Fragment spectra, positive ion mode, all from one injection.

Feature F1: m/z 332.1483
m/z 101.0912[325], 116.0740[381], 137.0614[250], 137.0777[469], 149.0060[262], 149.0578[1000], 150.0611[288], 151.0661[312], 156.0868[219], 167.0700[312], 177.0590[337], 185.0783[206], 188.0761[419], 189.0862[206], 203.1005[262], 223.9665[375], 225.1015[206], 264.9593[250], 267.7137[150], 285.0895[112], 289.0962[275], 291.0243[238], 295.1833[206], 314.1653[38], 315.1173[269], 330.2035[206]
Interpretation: Ion formula probably C18H22NO5+. Much of the strong signal is not assigned to this ion. Retention time: 138 s.

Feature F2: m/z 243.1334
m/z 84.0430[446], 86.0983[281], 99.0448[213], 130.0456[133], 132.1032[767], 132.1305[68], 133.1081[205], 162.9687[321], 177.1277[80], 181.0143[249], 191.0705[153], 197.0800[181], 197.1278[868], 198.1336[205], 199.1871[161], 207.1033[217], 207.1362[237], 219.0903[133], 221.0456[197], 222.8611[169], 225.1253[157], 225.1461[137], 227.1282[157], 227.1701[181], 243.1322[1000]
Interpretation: Ion formula probably C11H19N2O4+. Retention time: 141 s.

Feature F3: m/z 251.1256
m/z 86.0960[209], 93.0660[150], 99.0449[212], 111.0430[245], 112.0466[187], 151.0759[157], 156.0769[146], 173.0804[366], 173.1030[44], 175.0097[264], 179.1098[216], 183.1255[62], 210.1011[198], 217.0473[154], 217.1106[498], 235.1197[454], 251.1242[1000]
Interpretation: Fragments with one fitting formula: 99.0449 C5H7O2+, 86.0960 C5H12N+. No confident formula. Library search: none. Retention time: 143 s.

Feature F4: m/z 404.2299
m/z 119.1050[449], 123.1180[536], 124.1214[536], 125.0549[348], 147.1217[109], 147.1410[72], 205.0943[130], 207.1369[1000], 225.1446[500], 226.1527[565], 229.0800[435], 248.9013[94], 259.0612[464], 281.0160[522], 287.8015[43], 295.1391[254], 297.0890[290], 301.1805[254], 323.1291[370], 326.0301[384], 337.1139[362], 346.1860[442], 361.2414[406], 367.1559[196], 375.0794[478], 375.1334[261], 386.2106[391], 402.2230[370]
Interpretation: Ion formula probably C19H34NO8+. A better scan would help confirm this. Much of the strong signal is not assigned to this ion. Retention time: 144 s.

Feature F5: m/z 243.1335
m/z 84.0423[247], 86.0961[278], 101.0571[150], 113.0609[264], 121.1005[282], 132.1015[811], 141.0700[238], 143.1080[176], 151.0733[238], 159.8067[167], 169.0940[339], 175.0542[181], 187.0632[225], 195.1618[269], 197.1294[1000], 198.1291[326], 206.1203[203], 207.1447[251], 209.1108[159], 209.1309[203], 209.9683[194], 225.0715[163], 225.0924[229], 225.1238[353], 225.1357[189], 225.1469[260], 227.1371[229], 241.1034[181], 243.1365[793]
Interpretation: Mass differences fit H2O to 225.1238. Formula candidates: C11H19N2O4+, score 0.81. The first would be C11H18N2O4 as [M+H]+. Assuming C11H19N2O4+: fragment formulas: 225.1238 C11H17N2O3+, 197.1294 C10H17N2O2+, 143.1080 C8H15O2+, 132.1015 C6H14NO2+, 121.1005 C9H13+, 113.0609 C6H9O2+, 86.0961 C5H12N+. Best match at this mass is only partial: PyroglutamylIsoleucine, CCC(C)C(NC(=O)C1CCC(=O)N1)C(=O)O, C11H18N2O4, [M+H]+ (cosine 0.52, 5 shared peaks). Retention time: 146 s.

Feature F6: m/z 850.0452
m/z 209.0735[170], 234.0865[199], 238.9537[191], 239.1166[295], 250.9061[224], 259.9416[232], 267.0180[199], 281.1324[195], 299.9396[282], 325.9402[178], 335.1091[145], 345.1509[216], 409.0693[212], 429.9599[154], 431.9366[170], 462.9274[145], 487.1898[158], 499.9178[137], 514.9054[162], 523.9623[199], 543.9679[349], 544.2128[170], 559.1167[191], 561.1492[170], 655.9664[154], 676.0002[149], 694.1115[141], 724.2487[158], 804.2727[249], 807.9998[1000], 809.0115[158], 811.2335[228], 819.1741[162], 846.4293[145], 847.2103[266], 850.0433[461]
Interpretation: Mass differences fit C3H6 to 807.9998. No confident formula. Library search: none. Retention time: 148 s.

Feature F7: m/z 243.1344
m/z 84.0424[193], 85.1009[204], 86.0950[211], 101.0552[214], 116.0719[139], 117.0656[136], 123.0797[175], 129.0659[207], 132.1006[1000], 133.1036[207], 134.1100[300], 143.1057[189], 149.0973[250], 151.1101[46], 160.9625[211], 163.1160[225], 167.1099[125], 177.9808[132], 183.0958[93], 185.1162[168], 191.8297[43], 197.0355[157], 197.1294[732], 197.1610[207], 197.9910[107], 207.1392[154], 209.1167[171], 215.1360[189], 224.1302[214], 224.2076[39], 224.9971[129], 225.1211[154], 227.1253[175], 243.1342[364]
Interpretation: Likely formula C11H18N2O4 ([M+H]+, ion C11H19N2O4+). Class: Carboxylic acids and derivatives. Retention time: 149 s.
Candidates for C11H18N2O4 [M+H]+, with the chance of each: Pyroglutamylleucine, CC(C)CC(NC(=O)C1CCC(=O)N1)C(=O)O (0.38) | PyroglutamylIsoleucine, CCC(C)C(NC(=O)C1CCC(=O)N1)C(=O)O (0.06) | 2-[(5-oxopyrrolidine-2-carbonyl)amino]hexanoic acid, CCCCC(NC(=O)C1CCC(=O)N1)C(=O)O (0.04) | none of these (0.52)
Fragment ions: m/z 243.1342 C11H19N2O4+ (precursor) | m/z 225.1211 C11H17N2O3+ loss of H2O | m/z 197.1294 C10H17N2O2+ loss of CH2O2 | m/z 185.1162 C10H17O3+ loss of CH2N2O | m/z 149.0973 C10H13O+ loss of CH6N2O3 | m/z 143.1057 C8H15O2+ loss of C3H4N2O2 | m/z 132.1006 C6H14NO2+ loss of C5H5NO2 | m/z 129.0659 C5H9N2O2+ loss of C6H10O2 | m/z 123.0797 C8H11O+ loss of C3H8N2O3 | m/z 117.0656 C4H9N2O2+ loss of C7H10O2 | m/z 116.0719 C5H10NO2+ loss of C6H9NO2 | m/z 86.0950 C5H12N+ loss of C6H7NO4 | m/z 85.1009 C6H13+ loss of C5H6N2O4

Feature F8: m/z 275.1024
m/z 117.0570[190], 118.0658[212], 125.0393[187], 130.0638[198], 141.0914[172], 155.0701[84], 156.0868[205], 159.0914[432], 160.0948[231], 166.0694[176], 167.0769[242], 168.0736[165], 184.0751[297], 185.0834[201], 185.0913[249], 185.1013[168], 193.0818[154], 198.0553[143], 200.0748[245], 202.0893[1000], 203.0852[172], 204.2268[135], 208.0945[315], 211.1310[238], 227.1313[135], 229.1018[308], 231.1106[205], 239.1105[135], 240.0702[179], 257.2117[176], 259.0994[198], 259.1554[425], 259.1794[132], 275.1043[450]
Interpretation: Ion formula probably C14H15N2O4+. A better scan would help confirm this. Much of the strong signal is not assigned to this ion. Retention time: 152 s.

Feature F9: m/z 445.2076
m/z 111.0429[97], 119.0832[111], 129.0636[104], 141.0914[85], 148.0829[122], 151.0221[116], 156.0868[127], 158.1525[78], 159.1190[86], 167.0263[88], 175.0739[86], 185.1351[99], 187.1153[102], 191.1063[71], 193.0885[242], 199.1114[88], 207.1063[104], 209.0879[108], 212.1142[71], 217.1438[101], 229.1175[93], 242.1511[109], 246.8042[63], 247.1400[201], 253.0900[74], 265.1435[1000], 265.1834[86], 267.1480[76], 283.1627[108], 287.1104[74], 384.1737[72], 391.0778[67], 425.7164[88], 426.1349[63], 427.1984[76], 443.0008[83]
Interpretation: Composition C21H33O10+; not identified further. A better scan would help confirm this. Retention time: 153 s.

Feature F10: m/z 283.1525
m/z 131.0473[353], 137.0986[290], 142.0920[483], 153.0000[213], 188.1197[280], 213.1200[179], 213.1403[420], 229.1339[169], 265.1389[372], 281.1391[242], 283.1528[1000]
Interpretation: Ion formula probably C15H23O5+. Another ion of the same compound would help confirm this. Retention time: 156 s.

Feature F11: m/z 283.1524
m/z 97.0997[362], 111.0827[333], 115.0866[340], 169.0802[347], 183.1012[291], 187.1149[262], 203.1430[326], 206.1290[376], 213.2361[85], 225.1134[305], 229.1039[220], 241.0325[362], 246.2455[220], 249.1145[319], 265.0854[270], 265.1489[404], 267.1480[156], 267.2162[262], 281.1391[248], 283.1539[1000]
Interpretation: Fragments with one fitting formula: 115.0866 C5H11N2O+, 97.0997 C7H13+. No confident formula. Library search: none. Retention time: 157 s.

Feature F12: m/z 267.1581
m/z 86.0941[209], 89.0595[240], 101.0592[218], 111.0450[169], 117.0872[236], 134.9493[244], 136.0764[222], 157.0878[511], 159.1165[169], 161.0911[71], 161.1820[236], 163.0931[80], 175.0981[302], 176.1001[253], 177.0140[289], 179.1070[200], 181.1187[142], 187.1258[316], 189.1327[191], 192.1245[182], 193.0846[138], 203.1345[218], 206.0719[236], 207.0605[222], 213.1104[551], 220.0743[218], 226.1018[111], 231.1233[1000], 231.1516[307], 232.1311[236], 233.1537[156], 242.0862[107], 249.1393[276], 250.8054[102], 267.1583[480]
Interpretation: Ion formula probably C15H23O4+. A better scan would help confirm this. Much of the strong signal is not assigned to this ion. Retention time: 162 s.

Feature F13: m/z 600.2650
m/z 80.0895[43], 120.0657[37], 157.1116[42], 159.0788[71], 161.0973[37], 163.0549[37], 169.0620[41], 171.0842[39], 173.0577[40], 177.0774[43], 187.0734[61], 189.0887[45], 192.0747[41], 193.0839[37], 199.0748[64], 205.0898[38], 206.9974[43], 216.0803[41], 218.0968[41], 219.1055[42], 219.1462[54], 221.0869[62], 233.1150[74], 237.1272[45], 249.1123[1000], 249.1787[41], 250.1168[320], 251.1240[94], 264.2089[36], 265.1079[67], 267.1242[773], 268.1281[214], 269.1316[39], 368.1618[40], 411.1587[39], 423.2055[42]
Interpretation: Tentatively Lyoniresinol 9'-glucoside, COc1cc(C2c3c(cc(OC)c(O)c3OC)CC(CO)C2COC2OC(CO)C(O)C(O)C2O)cc(OC)c1O or a related isomer (C28H38O13, [M+NH4]+). Class: Lignan glycosides. Retention time: 167 s.
Candidates for C28H38O13 [M+NH4]+, with the chance of each: Lyoniresinol 9'-glucoside, COc1cc(C2c3c(cc(OC)c(O)c3OC)CC(CO)C2COC2OC(CO)C(O)C(O)C2O)cc(OC)c1O (0.54) | Lyoniresinol 9-glucoside, COc1cc(C2c3c(cc(OC)c(O)c3OC)CC(COC3OC(CO)C(O)C(O)C3O)C2CO)cc(OC)c1O (0.17) | none of these (0.29)
Fragment ions: m/z 267.1242 C14H19O5+ | m/z 265.1079 C14H17O5+ | m/z 249.1123 C14H17O4+ | m/z 237.1272 C17H17O+ | m/z 233.1150 C14H17O3+ | m/z 218.0968 C16H12N+ | m/z 216.0803 C16H10N+ | m/z 206.9974 C2H7O11+ | m/z 199.0748 C13H11O2+ | m/z 187.0734 C12H11O2+ | m/z 159.0788 C11H11O+

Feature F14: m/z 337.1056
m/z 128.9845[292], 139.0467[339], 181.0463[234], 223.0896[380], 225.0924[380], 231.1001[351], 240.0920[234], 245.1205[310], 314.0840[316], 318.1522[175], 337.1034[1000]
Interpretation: Ion formula probably C18H18NaO5+. Another ion of the same compound would help confirm this. Retention time: 168 s.

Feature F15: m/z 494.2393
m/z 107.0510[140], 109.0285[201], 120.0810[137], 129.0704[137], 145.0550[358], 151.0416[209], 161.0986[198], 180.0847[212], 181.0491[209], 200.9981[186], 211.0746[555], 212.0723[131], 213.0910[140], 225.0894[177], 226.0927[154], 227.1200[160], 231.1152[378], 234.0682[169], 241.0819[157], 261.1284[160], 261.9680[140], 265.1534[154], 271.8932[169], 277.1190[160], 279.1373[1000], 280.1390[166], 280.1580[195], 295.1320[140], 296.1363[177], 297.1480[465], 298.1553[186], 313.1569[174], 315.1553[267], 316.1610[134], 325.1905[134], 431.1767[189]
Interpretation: Ion formula probably C25H36NO9+. A better scan would help confirm this. Retention time: 169 s.
Fragment ions: m/z 313.1569 C23H21O+ loss of C2H15NO8 | m/z 297.1480 C19H21O3+ loss of C6H15NO6 | m/z 296.1363 C11H22NO8+ loss of C14H14O | m/z 261.1284 C19H17O+ | m/z 231.1152 C18H15+ | m/z 226.0927 C7H16NO7+ | m/z 225.0894 C15H13O2+ | m/z 213.0910 C14H13O2+ | m/z 212.0723 C13H10NO2+ | m/z 211.0746 C14H11O2+ | m/z 181.0491 C9H9O4+ | m/z 129.0704 C10H9+ | m/z 109.0285 C6H5O2+

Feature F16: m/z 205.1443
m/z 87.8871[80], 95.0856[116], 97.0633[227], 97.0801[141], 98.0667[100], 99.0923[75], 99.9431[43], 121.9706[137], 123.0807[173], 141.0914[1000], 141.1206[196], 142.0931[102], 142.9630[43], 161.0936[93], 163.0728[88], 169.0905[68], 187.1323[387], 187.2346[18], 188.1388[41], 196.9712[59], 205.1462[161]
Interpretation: Likely formula C10H20O4 ([M+H]+, ion C10H21O4+). A better scan would help confirm this. Retention time: 169 s.
Fragment ions: m/z 187.1323 C10H19O3+ loss of H2O | m/z 141.0914 C8H13O2+ loss of C2H8O2 | m/z 123.0807 C8H11O+ loss of C2H10O3 | m/z 97.0633 C6H9O+ loss of C4H12O3 | m/z 95.0856 C7H11+ loss of C3H10O4

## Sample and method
Source: Homo sapiens
MS platform: maXis
Study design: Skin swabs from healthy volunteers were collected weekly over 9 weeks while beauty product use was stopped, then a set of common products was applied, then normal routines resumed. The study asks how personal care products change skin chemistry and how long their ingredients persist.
Method: C18 positive ESI, maXis Q-TOF
Time: week 1.5
Treatment: no beauty products
Clinical group: healthy
Material: skin swab, Foot
Data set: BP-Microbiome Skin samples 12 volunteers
